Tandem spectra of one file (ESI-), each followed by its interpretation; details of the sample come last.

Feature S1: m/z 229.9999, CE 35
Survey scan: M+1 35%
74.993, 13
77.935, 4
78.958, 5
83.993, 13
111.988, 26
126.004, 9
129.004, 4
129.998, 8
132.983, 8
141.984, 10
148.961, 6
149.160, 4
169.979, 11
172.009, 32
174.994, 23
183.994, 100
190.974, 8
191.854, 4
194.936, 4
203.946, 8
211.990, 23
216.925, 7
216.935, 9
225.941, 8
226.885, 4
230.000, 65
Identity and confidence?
Losses from the precursor: H2O to 211.990, CH2O2 to 183.994, C2H4O2 to 169.979. RT 12.9 min.

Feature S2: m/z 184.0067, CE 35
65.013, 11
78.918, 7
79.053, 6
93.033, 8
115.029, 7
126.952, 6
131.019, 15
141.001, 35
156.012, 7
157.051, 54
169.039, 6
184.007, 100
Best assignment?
Losses from the precursor: CO to 156.012, HNCO to 141.001. RT 13.2 min.

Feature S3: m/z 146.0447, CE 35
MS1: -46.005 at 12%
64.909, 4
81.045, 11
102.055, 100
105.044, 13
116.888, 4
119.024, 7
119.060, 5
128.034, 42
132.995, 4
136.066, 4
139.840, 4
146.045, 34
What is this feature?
Ion formula probably C5H8NO4-. The call may need more than this one scan. RT 13.6 min.

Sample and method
Instrument: Q Exactive
Preparation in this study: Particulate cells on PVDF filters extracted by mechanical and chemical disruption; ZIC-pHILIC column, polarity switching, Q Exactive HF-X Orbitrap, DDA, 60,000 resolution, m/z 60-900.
Method: HILIC negative mode DDA
Setting: Puget Sound seawater, 8 m depth, summer
Material: marine particulate matter on filter
Time: 96 hours
Dose: 90 nM
Latitude and longitude as deposited: 48.15 N, 123.01 W
Treatment: 13C7,15N-labelled homarine
Study: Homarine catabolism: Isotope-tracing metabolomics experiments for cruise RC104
